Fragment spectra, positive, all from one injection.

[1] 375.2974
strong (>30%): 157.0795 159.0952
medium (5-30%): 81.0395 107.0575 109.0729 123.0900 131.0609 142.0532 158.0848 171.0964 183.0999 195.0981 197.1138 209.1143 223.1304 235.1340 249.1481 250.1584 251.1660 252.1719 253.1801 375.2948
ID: Low-mass fragments fit 131.0609 C8H7N2+. No confident formula. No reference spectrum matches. Retention 6.5 min.

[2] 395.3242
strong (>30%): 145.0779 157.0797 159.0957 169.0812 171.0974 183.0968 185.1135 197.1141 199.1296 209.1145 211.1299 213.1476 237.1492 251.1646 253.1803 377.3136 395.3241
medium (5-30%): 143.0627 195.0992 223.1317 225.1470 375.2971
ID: Losses from the precursor: H2O to 377.3136. No confident formula. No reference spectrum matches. Retention 6.5 min.

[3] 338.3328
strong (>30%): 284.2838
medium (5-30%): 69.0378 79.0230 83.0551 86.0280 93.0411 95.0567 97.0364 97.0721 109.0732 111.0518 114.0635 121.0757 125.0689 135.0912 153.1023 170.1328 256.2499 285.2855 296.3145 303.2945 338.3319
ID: Low-mass fragments fit 135.0912 C8H11N2+, 121.0757 C7H9N2+. No confident formula. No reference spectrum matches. Retention 6.9 min.

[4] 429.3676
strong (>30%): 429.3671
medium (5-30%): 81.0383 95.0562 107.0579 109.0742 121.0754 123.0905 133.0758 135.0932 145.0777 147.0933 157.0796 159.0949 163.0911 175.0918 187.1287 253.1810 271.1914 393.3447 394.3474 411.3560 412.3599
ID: Losses from the precursor: H2O to 411.3560, 2 H2O to 393.3447. Low-mass fragments fit 133.0758 C8H9N2+. No confident formula. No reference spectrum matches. Retention 7.0 min.

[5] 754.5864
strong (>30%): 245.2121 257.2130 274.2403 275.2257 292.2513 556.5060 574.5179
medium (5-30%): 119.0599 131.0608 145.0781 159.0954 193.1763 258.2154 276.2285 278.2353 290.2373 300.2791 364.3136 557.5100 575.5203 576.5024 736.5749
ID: Losses from the precursor: H2O to 736.5749. Low-mass fragments fit 131.0608 C8H7N2+, 119.0599 C7H7N2+. No confident formula. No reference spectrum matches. Retention 6.8 min.

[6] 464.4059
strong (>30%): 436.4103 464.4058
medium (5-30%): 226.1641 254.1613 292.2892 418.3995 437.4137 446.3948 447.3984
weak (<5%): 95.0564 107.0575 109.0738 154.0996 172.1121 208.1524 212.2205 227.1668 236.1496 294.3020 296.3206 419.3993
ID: Losses from the precursor: H2O to 446.3948, CO to 436.4103, CH2O2 to 418.3995. Low-mass fragments fit 172.1121 C12H14N+. No confident formula. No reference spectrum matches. Retention 7.2 min.

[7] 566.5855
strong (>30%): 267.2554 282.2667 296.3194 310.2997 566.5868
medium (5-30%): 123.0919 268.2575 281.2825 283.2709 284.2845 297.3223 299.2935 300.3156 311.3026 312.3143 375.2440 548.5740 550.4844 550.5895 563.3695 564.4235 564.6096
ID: Losses from the precursor: H2O to 548.5740. Low-mass fragments fit 123.0919 C7H11N2+. No confident formula. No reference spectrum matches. Retention 7.1 min.

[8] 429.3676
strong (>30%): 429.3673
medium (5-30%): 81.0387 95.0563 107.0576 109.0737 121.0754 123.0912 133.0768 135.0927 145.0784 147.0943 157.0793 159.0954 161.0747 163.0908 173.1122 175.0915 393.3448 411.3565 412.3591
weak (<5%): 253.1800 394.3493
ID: Losses from the precursor: H2O to 411.3565, 2 H2O to 393.3448. Low-mass fragments fit 123.0912 C7H11N2+. No confident formula. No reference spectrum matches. Retention 6.9 min.

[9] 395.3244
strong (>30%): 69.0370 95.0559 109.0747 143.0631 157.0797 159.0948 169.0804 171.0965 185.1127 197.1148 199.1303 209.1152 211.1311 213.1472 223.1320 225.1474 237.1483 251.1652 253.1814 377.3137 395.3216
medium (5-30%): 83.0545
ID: Losses from the precursor: H2O to 377.3137. No confident formula. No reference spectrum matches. Retention 6.6 min.

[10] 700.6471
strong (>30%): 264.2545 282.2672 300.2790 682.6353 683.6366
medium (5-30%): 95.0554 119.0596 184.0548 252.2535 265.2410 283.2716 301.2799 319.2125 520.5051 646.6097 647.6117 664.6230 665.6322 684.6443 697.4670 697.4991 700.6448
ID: Best ion formula, uncertain: C42H86NO6+. A better scan would help confirm this. Retention 7.2 min.

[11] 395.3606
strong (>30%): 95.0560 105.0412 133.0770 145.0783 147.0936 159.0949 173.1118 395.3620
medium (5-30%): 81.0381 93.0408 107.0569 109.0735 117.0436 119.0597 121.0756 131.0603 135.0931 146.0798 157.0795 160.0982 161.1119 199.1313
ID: Low-mass fragments fit 131.0603 C8H7N2+, 121.0756 C7H9N2+. No confident formula. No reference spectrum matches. Retention 6.9 min.

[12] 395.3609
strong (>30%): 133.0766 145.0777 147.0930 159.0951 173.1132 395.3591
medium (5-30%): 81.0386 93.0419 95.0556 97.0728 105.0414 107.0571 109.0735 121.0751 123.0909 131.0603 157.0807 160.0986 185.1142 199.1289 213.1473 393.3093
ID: Low-mass fragments fit 131.0603 C8H7N2+. No confident formula. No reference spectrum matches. Retention 6.9 min.

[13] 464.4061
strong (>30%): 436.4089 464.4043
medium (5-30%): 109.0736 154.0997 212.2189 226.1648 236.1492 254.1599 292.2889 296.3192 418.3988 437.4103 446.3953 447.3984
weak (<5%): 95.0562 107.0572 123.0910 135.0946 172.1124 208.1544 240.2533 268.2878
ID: Losses from the precursor: H2O to 446.3953, CH2O2 to 418.3988. Low-mass fragments fit 172.1124 C12H14N+. No confident formula. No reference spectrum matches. Retention 7.1 min.

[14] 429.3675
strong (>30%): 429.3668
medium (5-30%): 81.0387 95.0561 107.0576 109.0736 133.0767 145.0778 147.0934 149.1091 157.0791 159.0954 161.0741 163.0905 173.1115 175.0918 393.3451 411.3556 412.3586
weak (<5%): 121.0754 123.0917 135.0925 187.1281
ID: Losses from the precursor: H2O to 411.3556, 2 H2O to 393.3451. Low-mass fragments fit 123.0917 C7H11N2+. No confident formula. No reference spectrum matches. Retention 7.0 min.

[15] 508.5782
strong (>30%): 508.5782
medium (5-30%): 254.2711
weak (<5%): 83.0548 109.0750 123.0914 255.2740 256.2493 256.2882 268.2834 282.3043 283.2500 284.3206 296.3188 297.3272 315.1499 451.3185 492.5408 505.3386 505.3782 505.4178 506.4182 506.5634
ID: Low-mass fragments fit 123.0914 C7H11N2+. No confident formula. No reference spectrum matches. Retention 6.5 min.

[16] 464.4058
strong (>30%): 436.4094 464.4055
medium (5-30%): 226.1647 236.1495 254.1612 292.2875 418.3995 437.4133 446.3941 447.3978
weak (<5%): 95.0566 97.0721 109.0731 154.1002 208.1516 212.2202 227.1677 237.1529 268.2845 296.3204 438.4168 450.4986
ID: Losses from the precursor: H2O to 446.3941, CO to 436.4094, CH2O2 to 418.3995. No confident formula. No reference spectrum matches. Retention 7.2 min.

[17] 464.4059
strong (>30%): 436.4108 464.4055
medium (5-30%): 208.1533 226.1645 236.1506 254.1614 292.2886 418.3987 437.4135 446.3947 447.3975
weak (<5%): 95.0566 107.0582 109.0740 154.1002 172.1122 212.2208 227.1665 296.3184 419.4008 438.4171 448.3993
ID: Losses from the precursor: H2O to 446.3947, CO to 436.4108, CH2O2 to 418.3987. Low-mass fragments fit 172.1122 C12H14N+. No confident formula. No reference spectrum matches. Retention 7.2 min.

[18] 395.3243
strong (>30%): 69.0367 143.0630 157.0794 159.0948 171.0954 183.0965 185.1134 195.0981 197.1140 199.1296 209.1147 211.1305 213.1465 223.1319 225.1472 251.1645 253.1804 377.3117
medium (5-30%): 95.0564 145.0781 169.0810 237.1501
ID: No confident formula. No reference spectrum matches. Retention 6.5 min.

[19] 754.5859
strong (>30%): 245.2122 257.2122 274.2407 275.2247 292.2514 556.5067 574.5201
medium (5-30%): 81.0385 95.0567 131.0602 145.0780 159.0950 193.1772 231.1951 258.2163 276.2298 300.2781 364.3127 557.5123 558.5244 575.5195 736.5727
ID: Losses from the precursor: H2O to 736.5727, C6H12O6 to 574.5201. Low-mass fragments fit 131.0602 C8H7N2+. No confident formula. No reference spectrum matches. Retention 6.8 min.

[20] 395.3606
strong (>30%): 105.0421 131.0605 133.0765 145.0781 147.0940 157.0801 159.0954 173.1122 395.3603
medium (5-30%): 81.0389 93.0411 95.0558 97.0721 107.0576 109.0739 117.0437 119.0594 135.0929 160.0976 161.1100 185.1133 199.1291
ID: Low-mass fragments fit 133.0765 C8H9N2+, 131.0605 C8H7N2+. No confident formula. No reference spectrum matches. Retention 6.8 min.

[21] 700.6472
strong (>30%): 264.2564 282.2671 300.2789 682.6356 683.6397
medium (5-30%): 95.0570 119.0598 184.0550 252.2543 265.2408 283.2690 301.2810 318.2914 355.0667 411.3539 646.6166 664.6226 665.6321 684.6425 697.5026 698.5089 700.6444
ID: Best ion formula, uncertain: C42H86NO6+. A better scan would help confirm this. Retention 7.2 min.

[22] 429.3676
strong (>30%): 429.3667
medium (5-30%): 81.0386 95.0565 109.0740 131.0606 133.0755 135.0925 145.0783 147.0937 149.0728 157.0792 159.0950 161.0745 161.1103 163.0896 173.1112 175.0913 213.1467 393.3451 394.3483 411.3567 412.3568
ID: Losses from the precursor: H2O to 411.3567, 2 H2O to 393.3451. Low-mass fragments fit 133.0755 C8H9N2+, 131.0606 C8H7N2+. No confident formula. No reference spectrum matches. Retention 6.9 min.

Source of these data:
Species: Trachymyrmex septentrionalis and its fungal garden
MS platform: impact HD
Sample metadata: extract: dichloromethane:methanol 2:1; material: fungus garden; latitude and longitude as deposited: 39.71 N, 74.66 W
Project: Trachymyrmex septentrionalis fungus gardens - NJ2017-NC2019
